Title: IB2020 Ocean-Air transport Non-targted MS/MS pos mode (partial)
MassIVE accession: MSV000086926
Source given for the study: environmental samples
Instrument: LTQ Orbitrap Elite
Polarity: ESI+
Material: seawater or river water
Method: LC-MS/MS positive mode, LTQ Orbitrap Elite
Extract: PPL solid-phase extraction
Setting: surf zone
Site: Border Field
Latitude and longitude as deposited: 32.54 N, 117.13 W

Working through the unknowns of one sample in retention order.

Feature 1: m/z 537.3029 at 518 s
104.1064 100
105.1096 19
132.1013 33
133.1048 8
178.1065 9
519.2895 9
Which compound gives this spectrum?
Best ion formula, uncertain: C27H46NaO9+. This scan alone may not settle the call. Much of the strong signal is not assigned to this ion.

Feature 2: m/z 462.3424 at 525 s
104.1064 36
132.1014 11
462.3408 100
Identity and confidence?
Tentatively LDGCC 14:0, CCCCCCCCCCCCCC(=O)OCC(O)COC(OCC[N+](C)(C)C)C(=O)[O-] or a related isomer (C24H47NO7, [M+H]+). (p = 0.63).
Fragment ions: 104.1064: C5H14NO+; 132.1014: C6H14NO2+; 462.3408: C24H48NO7+ (precursor)
Possible structures for C24H47NO7 [M+H]+ (probability): 0.63 LDGCC 14:0, CCCCCCCCCCCCCC(=O)OCC(O)COC(OCC[N+](C)(C)C)C(=O)[O-]; 0.37 not listed

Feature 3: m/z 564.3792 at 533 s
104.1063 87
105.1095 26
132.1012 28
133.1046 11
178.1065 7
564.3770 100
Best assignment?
By mass alone: 132.1012 C6H14NO2+, 104.1063 C5H14NO+. Often a marker: 104.1063 (choline); isomers are possible. Tentative formulas, best first: C34H50N3O4+ (57% of fragment height). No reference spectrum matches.

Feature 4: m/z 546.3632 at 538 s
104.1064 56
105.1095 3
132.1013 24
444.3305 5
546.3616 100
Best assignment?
Tentative formulas, best first: C28H52NO9+ (79% of fragment height). Assuming C28H52NO9+: peaks explained: 444.3305 C24H46NO6+, 132.1013 C6H14NO2+, 104.1064 C5H14NO+. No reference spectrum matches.

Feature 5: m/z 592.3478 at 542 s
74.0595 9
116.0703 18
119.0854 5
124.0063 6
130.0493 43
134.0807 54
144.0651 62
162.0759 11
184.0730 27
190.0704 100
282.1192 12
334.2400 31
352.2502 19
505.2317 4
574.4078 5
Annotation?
By mass alone: 144.0651 C6H10NO3+, 134.0807 C5H12NO3+, 130.0493 C5H8NO3+, 116.0703 C5H10NO2+, 74.0595 C3H8NO+. Formula: undetermined. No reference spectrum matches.

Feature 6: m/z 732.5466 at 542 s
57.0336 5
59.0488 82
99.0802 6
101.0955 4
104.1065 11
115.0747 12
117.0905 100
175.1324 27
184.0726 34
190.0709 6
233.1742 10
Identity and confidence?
By mass alone: 117.0905 C6H13O2+, 115.0747 C6H11O2+, 104.1065 C5H14NO+, 99.0802 C6H11O+, 59.0488 C3H7O+. Formula: undetermined. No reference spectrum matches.

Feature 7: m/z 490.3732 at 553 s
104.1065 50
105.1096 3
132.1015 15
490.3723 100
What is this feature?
[M+H]+ of C26H51NO7; probably LDGCC 16:0, CCCCCCCCCCCCCCCC(=O)OCC(O)COC(OCC[N+](C)(C)C)C(=O)[O-] or a near isomer. (p = 0.84).
Fragment ions: 104.1065: C5H14NO+; 132.1015: C6H14NO2+; 490.3723: C26H52NO7+ (precursor)
Possible structures for C26H51NO7 [M+H]+ (probability): 0.84 LDGCC 16:0, CCCCCCCCCCCCCCCC(=O)OCC(O)COC(OCC[N+](C)(C)C)C(=O)[O-]; 0.16 not listed

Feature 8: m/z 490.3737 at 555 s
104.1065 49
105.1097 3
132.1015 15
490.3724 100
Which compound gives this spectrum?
[M+H]+ of C26H51NO7; probably LDGCC 16:0, CCCCCCCCCCCCCCCC(=O)OCC(O)COC(OCC[N+](C)(C)C)C(=O)[O-] or a near isomer. (p = 0.84).
Fragment ions: 104.1065: C5H14NO+; 132.1015: C6H14NO2+; 490.3724: C26H52NO7+ (precursor)
Possible structures for C26H51NO7 [M+H]+ (probability): 0.84 LDGCC 16:0, CCCCCCCCCCCCCCCC(=O)OCC(O)COC(OCC[N+](C)(C)C)C(=O)[O-]; 0.16 not listed

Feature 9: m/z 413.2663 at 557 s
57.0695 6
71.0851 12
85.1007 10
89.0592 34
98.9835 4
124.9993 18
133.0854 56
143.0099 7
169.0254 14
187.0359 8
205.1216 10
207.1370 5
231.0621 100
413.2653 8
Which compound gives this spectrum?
Tentatively 2-[2-(2-tridecoxyethoxy)ethoxy]ethyl dihydrogen phosphate, CCCCCCCCCCCCCOCCOCCOCCOP(=O)(O)O or a related isomer (C19H41O7P, [M+H]+). Class: Organic phosphoric acids and derivatives. (p = 0.51).
Fragment ions: 57.0695: C4H9+; 71.0851: C5H11+; 85.1007: C6H13+; 89.0592: C4H9O2+; 98.9835: H4O4P+; 124.9993: C2H6O4P+; 133.0854: C6H13O3+; 143.0099: C2H8O5P+; 169.0254: C4H10O5P+; 187.0359: C4H12O6P+; 205.1216: C13H17O2+; 207.1370: C13H19O2+; 231.0621: C6H16O7P+ (loss of C13H26); 413.2653: C19H42O7P+ (precursor)
Possible structures for C19H41O7P [M+H]+ (probability): 0.37 2-[2-(2-tridecoxyethoxy)ethoxy]ethyl dihydrogen phosphate, CCCCCCCCCCCCCOCCOCCOCCOP(=O)(O)O; 0.23 CC(C)CCCCCCCCCCOCCOCCOCCOP(=O)(O)O; 0.03 CCCCCCCCCCCCCOP(=O)(O)OCCOCCOCCO; 0.37 not listed

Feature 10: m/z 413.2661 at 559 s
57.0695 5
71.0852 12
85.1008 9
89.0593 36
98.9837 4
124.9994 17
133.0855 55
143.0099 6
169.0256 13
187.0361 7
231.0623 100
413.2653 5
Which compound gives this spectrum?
Tentatively 2-[2-(2-tridecoxyethoxy)ethoxy]ethyl dihydrogen phosphate, CCCCCCCCCCCCCOCCOCCOCCOP(=O)(O)O or a related isomer (C19H41O7P, [M+H]+). Class: Organic phosphoric acids and derivatives. (p = 0.51).
Fragment ions: 57.0695: C4H9+; 71.0852: C5H11+; 85.1008: C6H13+; 89.0593: C4H9O2+; 98.9837: H4O4P+; 124.9994: C2H6O4P+; 133.0855: C6H13O3+; 143.0099: C2H8O5P+; 169.0256: C4H10O5P+; 187.0361: C4H12O6P+; 231.0623: C6H16O7P+ (loss of C13H26); 413.2653: C19H42O7P+ (precursor)
Possible structures for C19H41O7P [M+H]+ (probability): 0.37 2-[2-(2-tridecoxyethoxy)ethoxy]ethyl dihydrogen phosphate, CCCCCCCCCCCCCOCCOCCOCCOP(=O)(O)O; 0.23 CC(C)CCCCCCCCCCOCCOCCOCCOP(=O)(O)O; 0.03 CCCCCCCCCCCCCOP(=O)(O)OCCOCCOCCO; 0.37 not listed

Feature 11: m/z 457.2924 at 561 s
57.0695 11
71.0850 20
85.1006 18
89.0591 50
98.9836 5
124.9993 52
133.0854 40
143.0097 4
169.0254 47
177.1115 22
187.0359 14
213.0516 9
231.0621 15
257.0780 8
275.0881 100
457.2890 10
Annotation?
Tentatively CCCCCCCCCCCCCOCCOCCOCCOCCOP(=O)(O)O or a related isomer (C21H45O8P, [M+H]+). Class: Organic phosphoric acids and derivatives. (p = 0.51).
Fragment ions: 57.0695: C4H9+; 71.0850: C5H11+; 85.1006: C6H13+; 89.0591: C4H9O2+; 98.9836: H4O4P+; 124.9993: C2H6O4P+; 133.0854: C6H13O3+; 143.0097: C2H8O5P+; 169.0254: C4H10O5P+; 177.1115: C8H17O4+; 187.0359: C4H12O6P+; 213.0516: C6H14O6P+; 231.0621: C6H16O7P+; 257.0780: C8H18O7P+; 275.0881: C8H20O8P+ (loss of C13H26); 457.2890: C21H46O8P+ (precursor)
Possible structures for C21H45O8P [M+H]+ (probability): 0.32 CCCCCCCCCCCCCOCCOCCOCCOCCOP(=O)(O)O; 0.03 CC(C)CCCCCCCCCCOCCOCCOCCOCCOP(=O)(O)O (in silico); 0.65 not listed

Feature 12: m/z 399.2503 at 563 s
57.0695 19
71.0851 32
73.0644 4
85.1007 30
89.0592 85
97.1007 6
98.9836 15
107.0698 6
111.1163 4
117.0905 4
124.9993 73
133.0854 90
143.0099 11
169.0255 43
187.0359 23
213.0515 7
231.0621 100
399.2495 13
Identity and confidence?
Tentatively 2-[2-(2-dodecoxyethoxy)ethoxy]ethyl dihydrogen phosphate, CCCCCCCCCCCCOCCOCCOCCOP(=O)(O)O or a related isomer (C18H39O7P, [M+H]+). Class: Organic phosphoric acids and derivatives. (p = 0.51).
Fragment ions: 57.0695: C4H9+; 71.0851: C5H11+; 73.0644: C4H9O+; 85.1007: C6H13+; 89.0592: C4H9O2+; 97.1007: C7H13+; 98.9836: H4O4P+; 107.0698: C4H11O3+; 111.1163: C8H15+; 117.0905: C6H13O2+; 124.9993: C2H6O4P+; 133.0854: C6H13O3+; 143.0099: C2H8O5P+; 169.0255: C4H10O5P+; 187.0359: C4H12O6P+; 213.0515: C6H14O6P+ (loss of C12H26O); 231.0621: C6H16O7P+ (loss of C12H24); 399.2495: C18H40O7P+ (precursor)
Possible structures for C18H39O7P [M+H]+ (probability): 0.39 2-[2-(2-dodecoxyethoxy)ethoxy]ethyl dihydrogen phosphate, CCCCCCCCCCCCOCCOCCOCCOP(=O)(O)O; 0.61 not listed

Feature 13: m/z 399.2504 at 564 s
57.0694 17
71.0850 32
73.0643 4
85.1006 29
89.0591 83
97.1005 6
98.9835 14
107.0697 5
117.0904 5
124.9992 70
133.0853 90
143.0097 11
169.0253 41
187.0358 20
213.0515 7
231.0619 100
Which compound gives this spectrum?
Tentatively 2-[2-(2-dodecoxyethoxy)ethoxy]ethyl dihydrogen phosphate, CCCCCCCCCCCCOCCOCCOCCOP(=O)(O)O or a related isomer (C18H39O7P, [M+H]+). Class: Organic phosphoric acids and derivatives. (p = 0.51).
Fragment ions: 57.0694: C4H9+; 71.0850: C5H11+; 73.0643: C4H9O+; 85.1006: C6H13+; 89.0591: C4H9O2+; 97.1005: C7H13+; 98.9835: H4O4P+; 107.0697: C4H11O3+; 117.0904: C6H13O2+; 124.9992: C2H6O4P+; 133.0853: C6H13O3+; 143.0097: C2H8O5P+; 169.0253: C4H10O5P+; 187.0358: C4H12O6P+; 213.0515: C6H14O6P+ (loss of C12H26O); 231.0619: C6H16O7P+ (loss of C12H24)
Possible structures for C18H39O7P [M+H]+ (probability): 0.39 2-[2-(2-dodecoxyethoxy)ethoxy]ethyl dihydrogen phosphate, CCCCCCCCCCCCOCCOCCOCCOP(=O)(O)O; 0.61 not listed

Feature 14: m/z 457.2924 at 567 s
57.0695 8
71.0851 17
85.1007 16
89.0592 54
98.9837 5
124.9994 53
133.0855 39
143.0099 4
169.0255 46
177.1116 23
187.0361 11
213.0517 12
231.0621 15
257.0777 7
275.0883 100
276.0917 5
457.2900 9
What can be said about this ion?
Tentatively CCCCCCCCCCCCCOCCOCCOCCOCCOP(=O)(O)O or a related isomer (C21H45O8P, [M+H]+). Class: Organic phosphoric acids and derivatives. (p = 0.51).
Fragment ions: 57.0695: C4H9+; 71.0851: C5H11+; 85.1007: C6H13+; 89.0592: C4H9O2+; 98.9837: H4O4P+; 124.9994: C2H6O4P+; 133.0855: C6H13O3+; 143.0099: C2H8O5P+; 169.0255: C4H10O5P+; 177.1116: C8H17O4+; 187.0361: C4H12O6P+; 213.0517: C6H14O6P+; 231.0621: C6H16O7P+; 257.0777: C8H18O7P+; 275.0883: C8H20O8P+ (loss of C13H26); 457.2900: C21H46O8P+ (precursor)
Possible structures for C21H45O8P [M+H]+ (probability): 0.32 CCCCCCCCCCCCCOCCOCCOCCOCCOP(=O)(O)O; 0.03 CC(C)CCCCCCCCCCOCCOCCOCCOCCOP(=O)(O)O (in silico); 0.65 not listed

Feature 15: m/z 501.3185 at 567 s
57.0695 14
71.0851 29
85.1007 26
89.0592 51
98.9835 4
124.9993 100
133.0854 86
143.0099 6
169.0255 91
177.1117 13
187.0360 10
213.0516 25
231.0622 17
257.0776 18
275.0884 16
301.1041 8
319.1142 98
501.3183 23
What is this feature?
Tentatively CCCCCCCCCCCCCOCCOCCOCCOCCOCCOP(=O)(O)O or a related isomer (C23H49O9P, [M+H]+). Class: Organic phosphoric acids and derivatives. (p = 0.51).
Fragment ions: 57.0695: C4H9+; 71.0851: C5H11+; 85.1007: C6H13+; 89.0592: C4H9O2+; 98.9835: H4O4P+; 124.9993: C2H6O4P+; 133.0854: C6H13O3+; 143.0099: C2H8O5P+; 169.0255: C4H10O5P+; 177.1117: C8H17O4+; 187.0360: C4H12O6P+; 213.0516: C6H14O6P+; 231.0622: C6H16O7P+; 257.0776: C8H18O7P+; 275.0884: C8H20O8P+; 301.1041: C10H22O8P+; 319.1142: C10H24O9P+ (loss of C13H26); 501.3183: C23H50O9P+ (precursor)
Possible structures for C23H49O9P [M+H]+ (probability): 0.21 CCCCCCCCCCCCCOCCOCCOCCOCCOCCOP(=O)(O)O; 0.79 not listed

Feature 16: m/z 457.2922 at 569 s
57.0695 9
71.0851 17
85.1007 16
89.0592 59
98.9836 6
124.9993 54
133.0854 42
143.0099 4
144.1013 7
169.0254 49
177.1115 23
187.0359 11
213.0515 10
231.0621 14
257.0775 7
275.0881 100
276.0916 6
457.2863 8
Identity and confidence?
Tentatively CCCCCCCCCCCCCOCCOCCOCCOCCOP(=O)(O)O or a related isomer (C21H45O8P, [M+H]+). Class: Organic phosphoric acids and derivatives. (p = 0.51).
Fragment ions: 57.0695: C4H9+; 71.0851: C5H11+; 85.1007: C6H13+; 89.0592: C4H9O2+; 98.9836: H4O4P+; 124.9993: C2H6O4P+; 133.0854: C6H13O3+; 143.0099: C2H8O5P+; 169.0254: C4H10O5P+; 177.1115: C8H17O4+; 187.0359: C4H12O6P+; 213.0515: C6H14O6P+; 231.0621: C6H16O7P+; 257.0775: C8H18O7P+; 275.0881: C8H20O8P+ (loss of C13H26); 457.2863: C21H46O8P+ (precursor)
Possible structures for C21H45O8P [M+H]+ (probability): 0.32 CCCCCCCCCCCCCOCCOCCOCCOCCOP(=O)(O)O; 0.03 CC(C)CCCCCCCCCCOCCOCCOCCOCCOP(=O)(O)O (in silico); 0.65 not listed

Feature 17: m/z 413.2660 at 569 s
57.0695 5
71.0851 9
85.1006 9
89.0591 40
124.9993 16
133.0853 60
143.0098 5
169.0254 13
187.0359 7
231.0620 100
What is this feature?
Tentatively 2-[2-(2-tridecoxyethoxy)ethoxy]ethyl dihydrogen phosphate, CCCCCCCCCCCCCOCCOCCOCCOP(=O)(O)O or a related isomer (C19H41O7P, [M+H]+). Class: Organic phosphoric acids and derivatives. (p = 0.51).
Fragment ions: 57.0695: C4H9+; 71.0851: C5H11+; 85.1006: C6H13+; 89.0591: C4H9O2+; 124.9993: C2H6O4P+; 133.0853: C6H13O3+; 143.0098: C2H8O5P+; 169.0254: C4H10O5P+; 187.0359: C4H12O6P+; 231.0620: C6H16O7P+ (loss of C13H26)
Possible structures for C19H41O7P [M+H]+ (probability): 0.37 2-[2-(2-tridecoxyethoxy)ethoxy]ethyl dihydrogen phosphate, CCCCCCCCCCCCCOCCOCCOCCOP(=O)(O)O; 0.23 CC(C)CCCCCCCCCCOCCOCCOCCOP(=O)(O)O; 0.03 CCCCCCCCCCCCCOP(=O)(O)OCCOCCOCCO; 0.37 not listed

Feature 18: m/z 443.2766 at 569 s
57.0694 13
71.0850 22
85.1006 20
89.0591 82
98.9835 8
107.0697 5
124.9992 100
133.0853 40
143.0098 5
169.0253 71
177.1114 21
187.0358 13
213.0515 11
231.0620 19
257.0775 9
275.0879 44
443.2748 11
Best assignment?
Tentatively CCCCCCCCCCCCOCCOCCOCCOCCOP(=O)(O)O or a related isomer (C20H43O8P, [M+H]+). Class: Organic phosphoric acids and derivatives. (p = 0.65).
Fragment ions: 57.0694: C4H9+; 71.0850: C5H11+; 85.1006: C6H13+; 89.0591: C4H9O2+; 98.9835: H4O4P+; 107.0697: C4H11O3+; 124.9992: C2H6O4P+; 133.0853: C6H13O3+; 143.0098: C2H8O5P+; 169.0253: C4H10O5P+; 177.1114: C8H17O4+; 187.0358: C4H12O6P+; 213.0515: C6H14O6P+; 231.0620: C6H16O7P+; 257.0775: C8H18O7P+ (loss of C12H26O); 275.0879: C8H20O8P+ (loss of C12H24); 443.2748: C20H44O8P+ (precursor)
Possible structures for C20H43O8P [M+H]+ (probability): 0.65 CCCCCCCCCCCCOCCOCCOCCOCCOP(=O)(O)O; 0.35 not listed

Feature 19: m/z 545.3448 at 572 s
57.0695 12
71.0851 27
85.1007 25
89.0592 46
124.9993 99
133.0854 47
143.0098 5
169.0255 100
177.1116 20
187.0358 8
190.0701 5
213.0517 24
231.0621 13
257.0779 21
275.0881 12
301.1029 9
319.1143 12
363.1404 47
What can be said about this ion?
Tentatively CCCCCCCCCCCCCOCCOCCOCCOCCOCCOCCOP(=O)(O)O or a related isomer (C25H53O10P, [M+H]+). Class: Organic phosphoric acids and derivatives. (p = 0.51).
Fragment ions: 57.0695: C4H9+; 71.0851: C5H11+; 85.1007: C6H13+; 89.0592: C4H9O2+; 124.9993: C2H6O4P+; 133.0854: C6H13O3+; 143.0098: C2H8O5P+; 169.0255: C4H10O5P+; 177.1116: C8H17O4+; 187.0358: C4H12O6P+; 213.0517: C6H14O6P+; 231.0621: C6H16O7P+; 257.0779: C8H18O7P+; 275.0881: C8H20O8P+; 301.1029: C10H22O8P+; 319.1143: C10H24O9P+; 363.1404: C12H28O10P+ (loss of C13H26)
Possible structures for C25H53O10P [M+H]+ (probability): 0.18 CCCCCCCCCCCCCOCCOCCOCCOCCOCCOCCOP(=O)(O)O; 0.08 CC(C)CCCCCCCCCCOCCOCCOCCOCCOCCOCCOP(=O)(O)O; 0.74 not listed

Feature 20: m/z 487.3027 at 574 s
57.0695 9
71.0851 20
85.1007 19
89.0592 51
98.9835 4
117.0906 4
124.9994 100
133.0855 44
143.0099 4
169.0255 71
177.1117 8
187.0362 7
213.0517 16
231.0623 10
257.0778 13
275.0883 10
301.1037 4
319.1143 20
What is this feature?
Tentatively CCCCCCCCCCCCOCCOCCOCCOCCOCCOP(=O)(O)O or a related isomer (C22H47O9P, [M+H]+). Class: Organic phosphoric acids and derivatives. (p = 0.66).
Fragment ions: 57.0695: C4H9+; 71.0851: C5H11+; 85.1007: C6H13+; 89.0592: C4H9O2+; 98.9835: H4O4P+; 117.0906: C6H13O2+; 124.9994: C2H6O4P+; 133.0855: C6H13O3+; 143.0099: C2H8O5P+; 169.0255: C4H10O5P+; 177.1117: C8H17O4+; 187.0362: C4H12O6P+; 213.0517: C6H14O6P+; 231.0623: C6H16O7P+; 257.0778: C8H18O7P+; 275.0883: C8H20O8P+; 301.1037: C10H22O8P+ (loss of C12H26O); 319.1143: C10H24O9P+ (loss of C12H24)
Possible structures for C22H47O9P [M+H]+ (probability): 0.66 CCCCCCCCCCCCOCCOCCOCCOCCOCCOP(=O)(O)O; 0.34 not listed

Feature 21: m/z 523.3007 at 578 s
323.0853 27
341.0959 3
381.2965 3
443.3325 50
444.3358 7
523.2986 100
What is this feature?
Ion C23H49NaO9P+, likely [M+Na]+ of C23H49O9P; structure open. Class: Organic phosphoric acids and derivatives. (p = 0.84).
Fragment ions: 323.0853: C10H21NaO8P+; 341.0959: C10H23NaO9P+ (loss of C13H26); 381.2965: C21H42NaO4+ (loss of C2H7O5P); 443.3325: C23H48NaO6+ (loss of HPO3); 523.2986: C23H49NaO9P+ (precursor)
Possible structures for C23H49O9P [M+Na]+ (probability): 0.32 CCCCCCCCCCCCCOCCOCCOCCOCCOCCOP(=O)(O)O; 0.05 CC(C)CCCCCCCCCCOCCOCCOCCOCCOCCOP(=O)(O)O (in silico); 0.63 not listed

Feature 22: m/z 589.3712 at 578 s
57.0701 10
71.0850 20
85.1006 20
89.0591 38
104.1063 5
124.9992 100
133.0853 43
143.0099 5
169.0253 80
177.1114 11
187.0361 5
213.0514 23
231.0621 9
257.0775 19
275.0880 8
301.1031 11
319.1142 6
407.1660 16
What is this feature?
Ion C27H58O11P+, likely [M+H]+ of C27H57O11P; structure open. Class: Organic phosphoric acids and derivatives. (p = 0.80).
Fragment ions: 57.0701: C4H9+; 71.0850: C5H11+; 85.1006: C6H13+; 89.0591: C4H9O2+; 124.9992: C2H6O4P+; 133.0853: C6H13O3+; 143.0099: C2H8O5P+; 169.0253: C4H10O5P+; 177.1114: C8H17O4+; 187.0361: C4H12O6P+; 213.0514: C6H14O6P+; 231.0621: C6H16O7P+; 257.0775: C8H18O7P+; 275.0880: C8H20O8P+; 301.1031: C10H22O8P+; 319.1142: C10H24O9P+; 407.1660: C14H32O11P+ (loss of C13H26)
Possible structures for C27H57O11P [M+H]+ (probability): 0.06 CCCCCCCCCCCCCOCCOCCOCCOCCOCCOCCOCCOP(=O)(O)O (in silico); 0.04 CC(C)CCCCCCCCCCOCCOCCOCCOCCOCCOCCOCCOP(=O)(O)O (in silico); 0.90 not listed

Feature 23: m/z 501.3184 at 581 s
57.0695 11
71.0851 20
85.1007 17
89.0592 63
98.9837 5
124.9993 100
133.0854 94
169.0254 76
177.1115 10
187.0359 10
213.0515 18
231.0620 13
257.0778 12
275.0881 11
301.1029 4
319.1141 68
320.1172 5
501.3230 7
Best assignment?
Tentatively CCCCCCCCCCCCCOCCOCCOCCOCCOCCOP(=O)(O)O or a related isomer (C23H49O9P, [M+H]+). Class: Organic phosphoric acids and derivatives. (p = 0.51).
Fragment ions: 57.0695: C4H9+; 71.0851: C5H11+; 85.1007: C6H13+; 89.0592: C4H9O2+; 98.9837: H4O4P+; 124.9993: C2H6O4P+; 133.0854: C6H13O3+; 169.0254: C4H10O5P+; 177.1115: C8H17O4+; 187.0359: C4H12O6P+; 213.0515: C6H14O6P+; 231.0620: C6H16O7P+; 257.0778: C8H18O7P+; 275.0881: C8H20O8P+; 301.1029: C10H22O8P+; 319.1141: C10H24O9P+ (loss of C13H26)
Possible structures for C23H49O9P [M+H]+ (probability): 0.21 CCCCCCCCCCCCCOCCOCCOCCOCCOCCOP(=O)(O)O; 0.79 not listed

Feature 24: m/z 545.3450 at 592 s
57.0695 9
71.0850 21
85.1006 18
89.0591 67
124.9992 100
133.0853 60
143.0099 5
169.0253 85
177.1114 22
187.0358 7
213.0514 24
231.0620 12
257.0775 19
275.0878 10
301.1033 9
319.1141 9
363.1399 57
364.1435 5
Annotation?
Tentatively CCCCCCCCCCCCCOCCOCCOCCOCCOCCOCCOP(=O)(O)O or a related isomer (C25H53O10P, [M+H]+). Class: Organic phosphoric acids and derivatives. (p = 0.51).
Fragment ions: 57.0695: C4H9+; 71.0850: C5H11+; 85.1006: C6H13+; 89.0591: C4H9O2+; 124.9992: C2H6O4P+; 133.0853: C6H13O3+; 143.0099: C2H8O5P+; 169.0253: C4H10O5P+; 177.1114: C8H17O4+; 187.0358: C4H12O6P+; 213.0514: C6H14O6P+; 231.0620: C6H16O7P+; 257.0775: C8H18O7P+; 275.0878: C8H20O8P+; 301.1033: C10H22O8P+; 319.1141: C10H24O9P+; 363.1399: C12H28O10P+ (loss of C13H26)
Possible structures for C25H53O10P [M+H]+ (probability): 0.18 CCCCCCCCCCCCCOCCOCCOCCOCCOCCOCCOP(=O)(O)O; 0.08 CC(C)CCCCCCCCCCOCCOCCOCCOCCOCCOCCOP(=O)(O)O; 0.74 not listed

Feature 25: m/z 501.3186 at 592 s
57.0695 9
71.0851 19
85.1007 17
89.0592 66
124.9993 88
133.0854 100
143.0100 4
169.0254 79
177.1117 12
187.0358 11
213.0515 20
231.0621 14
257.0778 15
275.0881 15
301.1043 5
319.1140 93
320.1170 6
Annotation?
Tentatively CCCCCCCCCCCCCOCCOCCOCCOCCOCCOP(=O)(O)O or a related isomer (C23H49O9P, [M+H]+). Class: Organic phosphoric acids and derivatives. (p = 0.51).
Fragment ions: 57.0695: C4H9+; 71.0851: C5H11+; 85.1007: C6H13+; 89.0592: C4H9O2+; 124.9993: C2H6O4P+; 133.0854: C6H13O3+; 143.0100: C2H8O5P+; 169.0254: C4H10O5P+; 177.1117: C8H17O4+; 187.0358: C4H12O6P+; 213.0515: C6H14O6P+; 231.0621: C6H16O7P+; 257.0778: C8H18O7P+; 275.0881: C8H20O8P+; 301.1043: C10H22O8P+; 319.1140: C10H24O9P+ (loss of C13H26)
Possible structures for C23H49O9P [M+H]+ (probability): 0.21 CCCCCCCCCCCCCOCCOCCOCCOCCOCCOP(=O)(O)O; 0.79 not listed
